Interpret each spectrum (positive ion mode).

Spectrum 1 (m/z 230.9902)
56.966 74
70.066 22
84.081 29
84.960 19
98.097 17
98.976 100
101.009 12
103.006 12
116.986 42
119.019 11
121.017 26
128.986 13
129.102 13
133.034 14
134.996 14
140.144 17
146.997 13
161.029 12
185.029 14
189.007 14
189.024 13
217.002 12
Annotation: Not annotated. CE 27.5.

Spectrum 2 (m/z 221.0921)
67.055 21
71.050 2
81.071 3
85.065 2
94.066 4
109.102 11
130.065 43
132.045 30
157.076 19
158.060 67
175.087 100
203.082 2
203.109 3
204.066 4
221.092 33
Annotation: [M+H]+ of C11H12N2O3; best candidate, uncertain: Oxindolylalanine, NC(CC1C(=O)Nc2ccccc21)C(=O)O. Confidence 0.63. CE 27.5.
Annotated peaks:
- 67.055 = C5H7+
- 109.102 = C8H13+
- 130.065 = C9H8N+ (loss of C2H5NO3)
- 132.045 = C8H6NO+ (loss of C3H7NO2)
- 157.076 = C10H9N2+ (loss of CH2O2 + H2O)
- 158.060 = C10H8NO+ (loss of CH5NO2)
- 175.087 = C10H11N2O+ (loss of CH2O2)
- 204.066 = C11H10NO3+ (loss of NH3)
- 221.092 = C11H13N2O3+ precursor
Ranked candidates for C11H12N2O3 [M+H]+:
- Oxindolylalanine, NC(CC1C(=O)Nc2ccccc21)C(=O)O, p=0.63
- O=C(O)C1CC2c3ccccc3NOC2N1, p=0.04
- 2-(3-amino-2-oxo-3,4-dihydro-1H-quinolin-4-yl)acetic acid, NC1C(=O)Nc2ccccc2C1CC(=O)O, p=0.04
- O=C(O)C1CC2(O)c3ccccc3NC2N1, p=0.03
- none of these, p=0.26

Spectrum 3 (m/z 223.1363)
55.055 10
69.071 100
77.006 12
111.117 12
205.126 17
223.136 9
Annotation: Ion C10H23O3S+, likely [M+H]+ of C10H22O3S; structure open. Confidence 0.86. CE 27.5.
Annotated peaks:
- 55.055 = C4H7+
- 69.071 = C5H9+
- 77.006 = C2H5OS+
- 111.117 = C8H15+
- 205.126 = C10H21O2S+ (loss of H2O)
- 223.136 = C10H23O3S+ precursor

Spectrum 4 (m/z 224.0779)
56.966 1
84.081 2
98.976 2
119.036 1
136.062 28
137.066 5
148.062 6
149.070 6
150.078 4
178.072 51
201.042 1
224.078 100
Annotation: [M+H]+ of C8H9N5O3; best candidate, uncertain: 3-(6-aminopurin-9-yl)-2-hydroxypropanoic acid, Nc1ncnc2c1ncn2CC(O)C(=O)O. Class: Imidazopyrimidines. Confidence 0.65. CE 27.5.
Annotated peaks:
- 84.081 = C5H10N+
- 136.062 = C5H6N5+ (loss of C3H4O3)
- 148.062 = C6H6N5+ (loss of C2H4O3)
- 149.070 = C6H7N5+•
- 150.078 = C6H8N5+ (loss of C2H2O3)
- 178.072 = C7H8N5O+ (loss of CH2O2)
- 224.078 = C8H10N5O3+ precursor
Ranked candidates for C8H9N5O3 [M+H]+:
- 3-(6-aminopurin-9-yl)-2-hydroxypropanoic acid, Nc1ncnc2c1ncn2CC(O)C(=O)O, p=0.65
- 2-hydroxy-3-(6-imino-7H-purin-1-yl)propanoic acid, N=c1c2[nH]cnc2ncn1CC(O)C(=O)O, p=0.04
- none of these, p=0.31

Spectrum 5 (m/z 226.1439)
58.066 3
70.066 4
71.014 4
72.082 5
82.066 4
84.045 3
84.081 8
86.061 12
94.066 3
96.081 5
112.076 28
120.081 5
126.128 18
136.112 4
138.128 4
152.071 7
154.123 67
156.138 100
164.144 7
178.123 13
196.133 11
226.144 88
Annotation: Ion C12H20NO3+, likely [M+H]+ of C12H19NO3; structure open. Confidence 0.72. CE 27.5.
Annotated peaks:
- 72.082 = C4H10N+
- 82.066 = C5H8N+
- 84.081 = C5H10N+
- 86.061 = C4H8NO+
- 96.081 = C6H10N+
- 112.076 = C6H10NO+
- 120.081 = C8H10N+
- 126.128 = C8H16N+
- 136.112 = C9H14N+ (loss of C3H6O3)
- 152.071 = C8H10NO2+ (loss of C4H10O)
- 154.123 = C9H16NO+ (loss of C3H4O2)
- 156.138 = C9H18NO+ (loss of C3H2O2)
- 164.144 = C11H18N+ (loss of CH2O3)
- 178.123 = C11H16NO+ (loss of CH4O2)
- 196.133 = C11H18NO2+ (loss of CH2O)
- 226.144 = C12H20NO3+ precursor

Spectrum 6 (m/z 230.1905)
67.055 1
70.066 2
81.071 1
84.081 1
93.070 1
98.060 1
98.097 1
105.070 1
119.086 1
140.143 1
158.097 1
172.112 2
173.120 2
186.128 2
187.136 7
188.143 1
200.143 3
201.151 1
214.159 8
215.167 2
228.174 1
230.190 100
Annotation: Ion C16H24N+, likely [M+H]+ of C16H23N; structure open. Confidence 0.79. CE 27.5.
Annotated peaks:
- 67.055 = C5H7+
- 70.066 = C4H8N+
- 81.071 = C6H9+
- 84.081 = C5H10N+
- 93.070 = C7H9+
- 98.097 = C6H12N+
- 105.070 = C8H9+
- 119.086 = C9H11+
- 140.143 = C9H18N+ (loss of C7H6)
- 158.097 = C11H12N+ (loss of C5H12)
- 172.112 = C12H14N+ (loss of C4H10)
- 173.120 = C12H15N+•
- 186.128 = C13H16N+ (loss of C3H8)
- 187.136 = C13H17N+•
- 188.143 = C13H18N+ (loss of C3H6)
- 200.143 = C14H18N+ (loss of C2H6)
- 201.151 = C14H19N+•
- 214.159 = C15H20N+ (loss of CH4)
- 215.167 = C15H21N+•
- 230.190 = C16H24N+ precursor

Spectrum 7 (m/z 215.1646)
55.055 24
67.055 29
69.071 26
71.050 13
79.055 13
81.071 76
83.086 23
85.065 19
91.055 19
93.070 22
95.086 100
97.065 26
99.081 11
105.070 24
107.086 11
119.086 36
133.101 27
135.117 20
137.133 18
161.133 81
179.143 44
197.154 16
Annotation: Ion C12H23O3+, likely [M+H]+ of C12H22O3; structure open. Confidence 0.86. CE 27.5.
Annotated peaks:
- 55.055 = C4H7+
- 67.055 = C5H7+
- 69.071 = C5H9+
- 71.050 = C4H7O+
- 79.055 = C6H7+
- 81.071 = C6H9+
- 83.086 = C6H11+
- 85.065 = C5H9O+
- 91.055 = C7H7+
- 93.070 = C7H9+
- 95.086 = C7H11+
- 97.065 = C6H9O+
- 99.081 = C6H11O+
- 105.070 = C8H9+
- 107.086 = C8H11+
- 119.086 = C9H11+ (loss of C3H12O3)
- 133.101 = C10H13+ (loss of C2H10O3)
- 135.117 = C10H15+ (loss of C2H8O3)
- 137.133 = C10H17+ (loss of C2H6O3)
- 161.133 = C12H17+ (loss of 3 H2O)
- 179.143 = C12H19O+ (loss of 2 H2O)
- 197.154 = C12H21O2+ (loss of H2O)

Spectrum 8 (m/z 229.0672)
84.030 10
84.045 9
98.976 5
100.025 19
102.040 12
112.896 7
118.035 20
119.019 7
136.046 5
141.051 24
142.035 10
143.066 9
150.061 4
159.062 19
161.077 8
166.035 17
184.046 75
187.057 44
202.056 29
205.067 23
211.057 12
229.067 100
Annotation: Neutral losses: HCN to 202.056, C2H2O to 187.057, CH3NO to 184.046, C5H7NO3 to 100.025. CE 27.5.

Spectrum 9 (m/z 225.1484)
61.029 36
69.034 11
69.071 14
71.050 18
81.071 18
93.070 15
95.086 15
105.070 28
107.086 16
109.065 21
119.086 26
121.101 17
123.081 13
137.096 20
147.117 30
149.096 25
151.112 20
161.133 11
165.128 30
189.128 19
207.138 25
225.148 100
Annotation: Neutral losses: H2O to 207.138, 2 H2O to 189.128, C2H4O2 to 165.128, CH2O2 + H2O to 161.133. By mass alone: 165.128 C11H17O+, 161.133 C12H17+, 151.112 C10H15O+, 149.096 C10H13O+, 147.117 C11H15+, 137.096 C9H13O+, 123.081 C8H11O+, 121.101 C9H13+, 119.086 C9H11+, 109.065 C7H9O+, 107.086 C8H11+, 105.070 C8H9+, 95.086 C7H11+, 93.070 C7H9+, 81.071 C6H9+. CE 27.5.

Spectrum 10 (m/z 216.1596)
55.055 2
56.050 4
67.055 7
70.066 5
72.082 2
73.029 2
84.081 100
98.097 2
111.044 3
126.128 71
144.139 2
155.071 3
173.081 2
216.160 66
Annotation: Ion C11H22NO3+, likely [M+H]+ of C11H21NO3; structure open. Confidence 0.78. CE 27.5.
Annotated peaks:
- 67.055 = C5H7+
- 70.066 = C4H8N+
- 84.081 = C5H10N+
- 126.128 = C8H16N+ (loss of C3H6O3)
- 216.160 = C11H22NO3+ precursor

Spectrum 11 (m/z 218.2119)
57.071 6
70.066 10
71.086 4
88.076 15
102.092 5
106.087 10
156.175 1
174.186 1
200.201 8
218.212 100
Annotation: [M+H]+ of C12H27NO2; best candidate, uncertain: 2-[2-hydroxyethyl(octyl)amino]ethanol, CCCCCCCCN(CCO)CCO. Class: Organonitrogen compounds. Confidence 0.60. CE 27.5.
Annotated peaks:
- 57.071 = C4H9+
- 70.066 = C4H8N+
- 71.086 = C5H11+
- 88.076 = C4H10NO+
- 102.092 = C5H12NO+
- 106.087 = C4H12NO2+
- 174.186 = C10H24NO+ (loss of C2H4O)
- 200.201 = C12H26NO+ (loss of H2O)
- 218.212 = C12H28NO2+ precursor
Ranked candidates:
- 2-[2-hydroxyethyl(octyl)amino]ethanol, CCCCCCCCN(CCO)CCO as [M+H]+, p=0.60
- Dodecanoic acid, CCCCCCCCCCCC(=O)O as [M+NH4]+, p=0.07
- none of these, p=0.33

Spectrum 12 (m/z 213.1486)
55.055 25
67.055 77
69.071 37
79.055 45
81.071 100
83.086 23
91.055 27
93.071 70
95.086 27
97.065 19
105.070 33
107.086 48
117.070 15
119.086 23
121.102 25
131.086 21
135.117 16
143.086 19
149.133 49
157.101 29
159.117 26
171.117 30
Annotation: Neutral losses: 3 H2O to 159.117, CH2O2 + H2O to 149.133. By mass alone: 149.133 C11H17+, 135.117 C10H15+, 121.102 C9H13+, 107.086 C8H11+, 97.065 C6H9O+, 95.086 C7H11+, 93.071 C7H9+, 83.086 C6H11+, 81.071 C6H9+, 79.055 C6H7+. CE 27.5.

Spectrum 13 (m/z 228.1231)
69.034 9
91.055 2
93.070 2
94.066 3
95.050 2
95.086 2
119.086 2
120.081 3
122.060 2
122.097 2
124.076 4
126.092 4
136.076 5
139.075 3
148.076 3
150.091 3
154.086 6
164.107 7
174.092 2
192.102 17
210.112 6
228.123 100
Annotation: Ion C11H18NO4+, likely [M+H]+ of C11H17NO4; structure open. Confidence 0.84. CE 27.5.
Annotated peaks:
- 69.034 = C4H5O+
- 91.055 = C7H7+
- 93.070 = C7H9+
- 94.066 = C6H8N+
- 95.050 = C6H7O+
- 95.086 = C7H11+
- 119.086 = C9H11+
- 120.081 = C8H10N+
- 122.060 = C7H8NO+
- 122.097 = C8H12N+
- 124.076 = C7H10NO+
- 126.092 = C7H12NO+
- 136.076 = C8H10NO+ (loss of C3H8O3)
- 139.075 = C8H11O2+ (loss of C3H7NO2)
- 148.076 = C9H10NO+ (loss of C2H8O3)
- 150.091 = C9H12NO+ (loss of C2H6O3)
- 154.086 = C8H12NO2+ (loss of C3H6O2)
- 164.107 = C10H14NO+ (loss of CH2O2 + H2O)
- 174.092 = C11H12NO+ (loss of 3 H2O)
- 192.102 = C11H14NO2+ (loss of 2 H2O)
- 210.112 = C11H16NO3+ (loss of H2O)
- 228.123 = C11H18NO4+ precursor

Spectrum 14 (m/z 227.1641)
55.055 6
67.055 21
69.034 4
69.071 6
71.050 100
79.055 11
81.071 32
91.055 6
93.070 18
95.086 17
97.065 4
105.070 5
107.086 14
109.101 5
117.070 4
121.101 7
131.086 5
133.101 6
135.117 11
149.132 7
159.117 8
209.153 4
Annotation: Tentatively the lipid FA 12:2;O methyl ester (C13H22O3, [M+H]+). Confidence 0.59. CE 27.5.
Annotated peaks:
- 55.055 = C4H7+
- 67.055 = C5H7+
- 69.034 = C4H5O+
- 69.071 = C5H9+
- 71.050 = C4H7O+
- 79.055 = C6H7+
- 81.071 = C6H9+
- 91.055 = C7H7+
- 93.070 = C7H9+
- 95.086 = C7H11+
- 105.070 = C8H9+
- 107.086 = C8H11+
- 109.101 = C8H13+
- 117.070 = C9H9+
- 121.101 = C9H13+
- 131.086 = C10H11+ (loss of C3H12O3)
- 133.101 = C10H13+ (loss of C3H10O3)
- 135.117 = C10H15+ (loss of C3H8O3)
- 149.132 = C11H17+ (loss of C2H6O3)
- 159.117 = C12H15+ (loss of CH8O3)

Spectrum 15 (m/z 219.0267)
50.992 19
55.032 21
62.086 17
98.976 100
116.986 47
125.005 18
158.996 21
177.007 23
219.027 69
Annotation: Probably not a sample metabolite as such: calcium adduct ion, CaC3H12N2O5Na+. Confidence 0.57. CE 27.5.

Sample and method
Species named by the depositors: Sedum alfredii
MS platform: Q Exactive
Data set: Reference metabolome of Sedum alfredii, several tissues, redundant spectra removed
